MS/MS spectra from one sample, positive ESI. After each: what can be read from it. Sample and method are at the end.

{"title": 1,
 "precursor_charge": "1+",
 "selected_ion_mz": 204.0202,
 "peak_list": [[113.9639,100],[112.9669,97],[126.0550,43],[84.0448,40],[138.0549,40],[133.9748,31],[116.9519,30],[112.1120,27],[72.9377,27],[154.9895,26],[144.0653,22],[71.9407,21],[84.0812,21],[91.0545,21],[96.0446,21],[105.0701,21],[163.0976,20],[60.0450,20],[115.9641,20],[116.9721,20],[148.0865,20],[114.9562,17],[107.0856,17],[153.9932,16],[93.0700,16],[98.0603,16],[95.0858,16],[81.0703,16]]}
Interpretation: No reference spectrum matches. No confident formula. RT = 5.7 min

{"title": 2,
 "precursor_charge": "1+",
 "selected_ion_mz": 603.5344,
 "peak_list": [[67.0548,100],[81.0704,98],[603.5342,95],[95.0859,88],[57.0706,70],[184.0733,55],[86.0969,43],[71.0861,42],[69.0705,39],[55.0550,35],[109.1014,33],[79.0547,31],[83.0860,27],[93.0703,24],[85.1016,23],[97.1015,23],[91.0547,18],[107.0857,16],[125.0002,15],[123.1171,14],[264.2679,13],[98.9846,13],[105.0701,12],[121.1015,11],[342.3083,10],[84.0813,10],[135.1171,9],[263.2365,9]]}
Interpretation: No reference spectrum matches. No confident formula. Low-mass fragments fit 135.1171 C10H15+, 123.1171 C9H15+, 121.1015 C9H13+, 109.1014 C8H13+, 107.0857 C8H11+, 105.0701 C8H9+, 97.1015 C7H13+, 95.0859 C7H11+, 93.0703 C7H9+, 91.0547 C7H7+, 86.0969 C5H12N+, 85.1016 C6H13+, 84.0813 C5H10N+, 83.0860 C6H11+, 81.0704 C6H9+, 79.0547 C6H7+, 71.0861 C5H11+, 69.0705 C5H9+, 67.0548 C5H7+, 57.0706 C4H9+, 55.0550 C4H7+. Often a marker: 91.0547 (benzyl or tropylium); isomers are possible. RT = 5.7 min

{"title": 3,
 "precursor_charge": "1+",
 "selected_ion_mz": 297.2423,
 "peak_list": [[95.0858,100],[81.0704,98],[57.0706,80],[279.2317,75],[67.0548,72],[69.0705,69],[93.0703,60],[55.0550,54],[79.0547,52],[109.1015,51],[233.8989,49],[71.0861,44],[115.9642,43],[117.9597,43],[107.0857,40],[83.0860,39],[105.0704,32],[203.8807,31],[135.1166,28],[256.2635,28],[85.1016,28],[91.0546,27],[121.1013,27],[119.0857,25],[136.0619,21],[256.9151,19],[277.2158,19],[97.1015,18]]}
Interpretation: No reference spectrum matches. No confident formula. Losses from the precursor: H2O to 279.2317. Low-mass fragments fit 135.1166 C10H15+, 121.1013 C9H13+, 109.1015 C8H13+, 107.0857 C8H11+, 97.1015 C7H13+, 95.0858 C7H11+, 93.0703 C7H9+, 91.0546 C7H7+, 85.1016 C6H13+, 83.0860 C6H11+, 81.0704 C6H9+, 79.0547 C6H7+, 71.0861 C5H11+, 69.0705 C5H9+, 67.0548 C5H7+, 57.0706 C4H9+, 55.0550 C4H7+. Often a marker: 91.0546 (benzyl or tropylium); isomers are possible. RT = 5.7 min

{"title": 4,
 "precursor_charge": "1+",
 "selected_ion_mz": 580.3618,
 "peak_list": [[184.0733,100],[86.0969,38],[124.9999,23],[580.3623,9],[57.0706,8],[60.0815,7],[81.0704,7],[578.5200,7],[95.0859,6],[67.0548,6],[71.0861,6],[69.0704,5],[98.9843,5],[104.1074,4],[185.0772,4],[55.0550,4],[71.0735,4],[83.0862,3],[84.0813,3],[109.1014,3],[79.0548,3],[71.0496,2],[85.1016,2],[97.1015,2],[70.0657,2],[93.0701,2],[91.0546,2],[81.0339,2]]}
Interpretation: C28H55NO9P+; most likely C28H54NO9P as [M+H]+. No structure assigned. Class: Glycerophospholipids. RT = 5.7 min.
Peak assignments: 580.3623 = C28H55NO9P+ (precursor) | 184.0733 = C5H15NO4P+ | 124.9999 = C2H6O4P+ | 104.1074 = C5H14NO+ | 98.9843 = H4O4P+ | 95.0859 = C7H11+ | 86.0969 = C5H12N+ | 81.0704 = C6H9+ | 71.0861 = C5H11+ | 69.0704 = C5H9+ | 67.0548 = C5H7+ | 60.0815 = C3H10N+ | 57.0706 = C4H9+

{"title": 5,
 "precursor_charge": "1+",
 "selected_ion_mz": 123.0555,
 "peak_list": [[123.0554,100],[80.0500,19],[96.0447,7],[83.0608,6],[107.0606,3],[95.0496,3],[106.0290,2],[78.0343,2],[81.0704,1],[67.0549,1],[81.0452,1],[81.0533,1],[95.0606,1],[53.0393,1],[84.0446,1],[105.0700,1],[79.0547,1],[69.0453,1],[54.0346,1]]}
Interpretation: [M+H]+ of C6H6N2O; a weak lead is Nicotinamide, NC(=O)c1cccnc1 or something close to it. Class: Pyridines and derivatives. RT = 5.7 min.
Peak assignments: 123.0554 = C6H7N2O+ (precursor) | 106.0290 = C6H4NO+ loss of NH3 | 96.0447 = C5H6NO+ loss of HCN | 95.0606 = C5H7N2+ loss of CO | 84.0446 = C4H6NO+ loss of C2HN | 81.0452 = C4H5N2+ loss of C2H2O | 80.0500 = C5H6N+ loss of HNCO | 78.0343 = C5H4N+ loss of CH3NO | 69.0453 = C3H5N2+ loss of C3H2O | 67.0549 = C5H7+ loss of CN2O | 53.0393 = C4H5+ loss of C2H2N2O
Candidates for C6H6N2O [M+H]+, with the chance of each: Nicotinamide, NC(=O)c1cccnc1: 0.40 | something else: 0.60

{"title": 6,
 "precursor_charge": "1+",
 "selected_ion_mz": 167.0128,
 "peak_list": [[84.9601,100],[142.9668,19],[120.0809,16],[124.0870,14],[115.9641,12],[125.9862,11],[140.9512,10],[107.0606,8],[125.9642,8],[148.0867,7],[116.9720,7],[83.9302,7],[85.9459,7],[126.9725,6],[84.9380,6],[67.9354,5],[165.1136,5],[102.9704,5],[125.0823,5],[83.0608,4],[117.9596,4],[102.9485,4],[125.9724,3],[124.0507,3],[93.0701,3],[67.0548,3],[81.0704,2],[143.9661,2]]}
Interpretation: Reads as inorganic or metal-containing ion. RT = 5.8 min

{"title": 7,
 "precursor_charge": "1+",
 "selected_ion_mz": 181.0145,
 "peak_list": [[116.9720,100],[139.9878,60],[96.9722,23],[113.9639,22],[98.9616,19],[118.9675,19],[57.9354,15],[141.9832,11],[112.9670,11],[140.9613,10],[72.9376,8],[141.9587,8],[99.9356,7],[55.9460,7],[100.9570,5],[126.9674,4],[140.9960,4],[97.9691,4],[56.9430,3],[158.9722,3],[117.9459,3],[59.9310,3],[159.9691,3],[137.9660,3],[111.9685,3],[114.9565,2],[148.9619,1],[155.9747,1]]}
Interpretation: Reads as inorganic or metal-containing ion. RT = 5.8 min

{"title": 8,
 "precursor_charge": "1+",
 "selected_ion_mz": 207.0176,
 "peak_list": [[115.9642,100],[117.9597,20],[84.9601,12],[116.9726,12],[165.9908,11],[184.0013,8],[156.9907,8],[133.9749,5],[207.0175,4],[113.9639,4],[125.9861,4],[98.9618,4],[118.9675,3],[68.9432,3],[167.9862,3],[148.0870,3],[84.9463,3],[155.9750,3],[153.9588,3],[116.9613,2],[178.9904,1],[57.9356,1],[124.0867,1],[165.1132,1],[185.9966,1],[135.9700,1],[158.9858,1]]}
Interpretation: Reads as inorganic or metal-containing ion. RT = 5.8 min

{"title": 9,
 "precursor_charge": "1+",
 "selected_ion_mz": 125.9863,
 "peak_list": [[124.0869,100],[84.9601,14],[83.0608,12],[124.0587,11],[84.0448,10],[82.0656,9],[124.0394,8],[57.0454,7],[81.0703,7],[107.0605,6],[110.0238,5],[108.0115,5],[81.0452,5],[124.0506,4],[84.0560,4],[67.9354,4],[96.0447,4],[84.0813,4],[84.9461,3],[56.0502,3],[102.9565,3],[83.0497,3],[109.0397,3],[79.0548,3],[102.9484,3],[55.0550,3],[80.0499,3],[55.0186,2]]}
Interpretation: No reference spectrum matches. No confident formula. RT = 5.8 min

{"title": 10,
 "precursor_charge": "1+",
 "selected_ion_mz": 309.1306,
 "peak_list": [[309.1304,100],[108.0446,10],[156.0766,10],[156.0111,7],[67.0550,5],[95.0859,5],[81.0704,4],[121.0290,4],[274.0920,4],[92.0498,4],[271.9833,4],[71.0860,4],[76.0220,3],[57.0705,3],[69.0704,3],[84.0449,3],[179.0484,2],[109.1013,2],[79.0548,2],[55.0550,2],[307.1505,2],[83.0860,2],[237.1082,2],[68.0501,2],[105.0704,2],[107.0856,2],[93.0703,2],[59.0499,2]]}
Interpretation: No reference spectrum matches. No confident formula. Low-mass fragments fit 156.0766 C6H10N3O2+, 109.1013 C8H13+, 108.0446 C6H6NO+, 107.0856 C8H11+, 105.0704 C8H9+, 95.0859 C7H11+, 93.0703 C7H9+, 92.0498 C6H6N+, 84.0449 C4H6NO+, 83.0860 C6H11+, 81.0704 C6H9+, 79.0548 C6H7+, 71.0860 C5H11+, 69.0704 C5H9+, 68.0501 C4H6N+, 67.0550 C5H7+, 59.0499 C3H7O+, 57.0705 C4H9+, 55.0550 C4H7+. Often a marker: 84.0449 (glutamate or glutamine fragment); isomers are possible. RT = 5.8 min

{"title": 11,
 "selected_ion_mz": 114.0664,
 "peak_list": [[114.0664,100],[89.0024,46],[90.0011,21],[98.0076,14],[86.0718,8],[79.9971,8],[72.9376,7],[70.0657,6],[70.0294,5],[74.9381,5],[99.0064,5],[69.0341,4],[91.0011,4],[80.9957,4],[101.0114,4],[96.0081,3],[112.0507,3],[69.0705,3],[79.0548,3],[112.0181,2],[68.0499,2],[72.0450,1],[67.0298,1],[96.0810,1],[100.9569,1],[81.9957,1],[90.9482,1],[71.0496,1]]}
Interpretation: Tentative composition C4H8N3O+. RT = 5.8 min

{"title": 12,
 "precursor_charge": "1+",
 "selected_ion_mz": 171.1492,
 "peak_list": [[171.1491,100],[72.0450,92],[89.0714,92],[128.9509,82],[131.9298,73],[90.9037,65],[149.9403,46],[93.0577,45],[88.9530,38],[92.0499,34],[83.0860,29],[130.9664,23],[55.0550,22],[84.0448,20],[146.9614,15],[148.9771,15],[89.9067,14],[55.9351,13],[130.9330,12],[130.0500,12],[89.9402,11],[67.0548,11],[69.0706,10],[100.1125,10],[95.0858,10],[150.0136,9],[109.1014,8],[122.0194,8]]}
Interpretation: Tentative composition C9H19N2O+. RT = 5.8 min

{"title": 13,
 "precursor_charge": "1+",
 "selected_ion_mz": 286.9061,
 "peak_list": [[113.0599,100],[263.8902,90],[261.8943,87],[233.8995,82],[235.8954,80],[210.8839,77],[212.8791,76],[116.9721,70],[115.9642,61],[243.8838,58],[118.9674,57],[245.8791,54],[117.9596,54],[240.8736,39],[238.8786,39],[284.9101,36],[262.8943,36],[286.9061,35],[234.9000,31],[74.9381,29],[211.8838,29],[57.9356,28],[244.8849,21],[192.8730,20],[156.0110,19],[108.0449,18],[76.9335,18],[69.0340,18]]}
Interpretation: Reads as inorganic or metal-containing ion. RT = 5.8 min

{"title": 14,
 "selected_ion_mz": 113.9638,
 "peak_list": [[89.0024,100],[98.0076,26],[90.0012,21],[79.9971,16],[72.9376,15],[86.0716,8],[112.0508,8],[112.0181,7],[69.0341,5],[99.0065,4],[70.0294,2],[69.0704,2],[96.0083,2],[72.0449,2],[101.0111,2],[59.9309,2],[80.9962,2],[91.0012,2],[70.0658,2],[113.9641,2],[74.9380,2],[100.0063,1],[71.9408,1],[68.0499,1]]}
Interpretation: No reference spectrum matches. No confident formula. RT = 5.8 min

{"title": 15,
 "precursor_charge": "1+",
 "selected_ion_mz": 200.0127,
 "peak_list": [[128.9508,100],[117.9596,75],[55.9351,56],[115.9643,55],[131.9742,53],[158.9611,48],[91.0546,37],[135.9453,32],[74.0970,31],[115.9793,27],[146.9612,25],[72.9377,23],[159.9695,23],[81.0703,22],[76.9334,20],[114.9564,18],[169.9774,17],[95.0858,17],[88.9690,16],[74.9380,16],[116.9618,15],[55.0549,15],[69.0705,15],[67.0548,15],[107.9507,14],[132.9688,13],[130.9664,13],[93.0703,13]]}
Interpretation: Reads as inorganic or metal-containing ion. RT = 5.8 min

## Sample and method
Organism or sample type: Mus musculus
MS platform: Q Exactive
Method: C8 column, positive mode, Q Exactive
Run type: standard
Study: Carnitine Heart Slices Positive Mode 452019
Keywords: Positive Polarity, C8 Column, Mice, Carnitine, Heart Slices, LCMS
